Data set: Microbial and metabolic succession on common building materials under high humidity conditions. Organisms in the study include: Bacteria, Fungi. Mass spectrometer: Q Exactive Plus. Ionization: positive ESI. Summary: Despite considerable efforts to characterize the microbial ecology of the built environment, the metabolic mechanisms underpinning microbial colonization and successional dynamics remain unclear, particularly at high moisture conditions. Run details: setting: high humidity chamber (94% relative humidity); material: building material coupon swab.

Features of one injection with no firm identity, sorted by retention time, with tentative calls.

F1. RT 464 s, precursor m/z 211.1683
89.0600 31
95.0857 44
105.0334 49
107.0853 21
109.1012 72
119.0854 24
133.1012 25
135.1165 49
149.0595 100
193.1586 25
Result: Likely formula C13H22O2 ([M+H]+, ion C13H23O2+). Estimated probability 0.94.
Fragment ions: m/z 95.0857 C7H11+; m/z 107.0853 C8H11+; m/z 109.1012 C8H13+; m/z 133.1012 C10H13+; m/z 135.1165 C10H15+; m/z 193.1586 C13H21O+

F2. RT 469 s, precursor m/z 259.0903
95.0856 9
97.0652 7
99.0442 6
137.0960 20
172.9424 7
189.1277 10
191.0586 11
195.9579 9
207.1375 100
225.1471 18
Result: By mass alone: 95.0856 C7H11+.

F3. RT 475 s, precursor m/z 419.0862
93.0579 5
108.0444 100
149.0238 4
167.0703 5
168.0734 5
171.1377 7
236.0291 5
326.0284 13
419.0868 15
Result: Formula candidates: C17H20N2NaO7S+, score 0.16.

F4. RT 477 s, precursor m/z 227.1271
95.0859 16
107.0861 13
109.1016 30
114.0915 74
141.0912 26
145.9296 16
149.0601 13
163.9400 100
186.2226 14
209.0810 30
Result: Likely formula C12H18O4 ([M+H]+, ion C12H19O4+). Some main peaks are unassigned, so the spectrum may be mixed.

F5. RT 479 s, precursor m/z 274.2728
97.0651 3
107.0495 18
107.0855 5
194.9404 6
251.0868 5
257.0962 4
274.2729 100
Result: Tentative composition C16H36NO2+.

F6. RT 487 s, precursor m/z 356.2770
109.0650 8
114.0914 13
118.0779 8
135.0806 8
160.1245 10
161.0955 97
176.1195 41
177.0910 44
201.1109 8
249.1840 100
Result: Likely formula C20H34O4 ([M+NH4]+, ion C20H38NO4+). Estimated probability 0.75.
Fragment ions: m/z 109.0650 C7H9O+; m/z 135.0806 C9H11O+; m/z 161.0955 C11H13O+; m/z 176.1195 C12H16O+•; m/z 177.0910 C11H13O2+; m/z 201.1109 C10H17O4+
Ranked candidates for C20H34O4 [M+NH4]+: 1,4-bis(2-tert-butylperoxypropan-2-yl)benzene, CC(C)(C)OOC(C)(C)c1ccc(C(C)(C)OOC(C)(C)C)cc1, p=0.33; other, p=0.67

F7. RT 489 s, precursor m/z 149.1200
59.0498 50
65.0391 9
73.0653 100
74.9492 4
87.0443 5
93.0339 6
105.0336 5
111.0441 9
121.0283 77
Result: Unassigned.

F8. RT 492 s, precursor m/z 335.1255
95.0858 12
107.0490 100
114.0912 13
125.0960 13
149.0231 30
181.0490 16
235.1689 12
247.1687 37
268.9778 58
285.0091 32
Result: By mass alone: 95.0858 C7H11+.

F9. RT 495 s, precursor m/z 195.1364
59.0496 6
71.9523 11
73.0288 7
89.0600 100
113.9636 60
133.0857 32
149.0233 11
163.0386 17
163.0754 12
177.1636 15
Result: Likely formula C12H18O2 ([M+H]+, ion C12H19O2+). Some main peaks are unassigned, so the spectrum may be mixed.

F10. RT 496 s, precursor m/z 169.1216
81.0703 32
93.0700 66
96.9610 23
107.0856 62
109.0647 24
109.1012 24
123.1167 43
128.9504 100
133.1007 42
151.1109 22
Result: Likely formula C10H16O2 ([M+H]+, ion C10H17O2+). Estimated probability 0.96.
Fragment ions: m/z 81.0703 C6H9+; m/z 93.0700 C7H9+; m/z 107.0856 C8H11+; m/z 109.0647 C7H9O+; m/z 109.1012 C8H13+; m/z 123.1167 C9H15+; m/z 133.1007 C10H13+; m/z 151.1109 C10H15O+

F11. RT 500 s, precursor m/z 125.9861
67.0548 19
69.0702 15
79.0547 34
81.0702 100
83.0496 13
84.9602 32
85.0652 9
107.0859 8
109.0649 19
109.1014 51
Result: No annotation.

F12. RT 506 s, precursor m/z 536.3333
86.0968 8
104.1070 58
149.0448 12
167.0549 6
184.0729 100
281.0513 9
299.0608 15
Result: Tentatively the lipid LPC 18:2;O (C26H50NO8P, [M+H]+). Estimated probability 0.63.
Fragment ions: m/z 86.0968 C5H12N+; m/z 104.1070 C5H14NO+; m/z 149.0448 C5H9O5+; m/z 184.0729 C5H15NO4P+

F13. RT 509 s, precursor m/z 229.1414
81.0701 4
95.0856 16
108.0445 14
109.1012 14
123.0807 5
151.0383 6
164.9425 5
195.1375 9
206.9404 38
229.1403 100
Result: No confident match or formula.

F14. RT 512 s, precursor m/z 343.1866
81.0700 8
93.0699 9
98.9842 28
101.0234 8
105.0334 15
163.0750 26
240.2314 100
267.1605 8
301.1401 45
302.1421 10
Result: Likely formula C19H28O4 ([M+Na]+, ion C19H28NaO4+). Another ion of the same compound would help confirm this. Estimated probability 0.71.
Fragment ions: m/z 81.0700 C6H9+; m/z 93.0699 C7H9+; m/z 101.0234 C4H5O3+; m/z 105.0334 C7H5O+; m/z 163.0750 C10H11O2+; m/z 267.1605 C15H23O4+; m/z 301.1401 C16H22NaO4+

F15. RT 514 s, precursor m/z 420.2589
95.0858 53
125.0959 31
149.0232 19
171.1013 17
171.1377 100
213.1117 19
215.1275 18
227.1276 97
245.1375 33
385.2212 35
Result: Tentative composition C20H38NO8+.
Fragment ions: m/z 95.0858 C7H11+; m/z 125.0959 C8H13O+; m/z 149.0232 C8H5O3+; m/z 171.1013 C9H15O3+; m/z 171.1377 C10H19O2+; m/z 213.1117 C11H17O4+; m/z 215.1275 C11H19O4+; m/z 227.1276 C12H19O4+; m/z 245.1375 C12H21O5+; m/z 385.2212 C20H33O7+
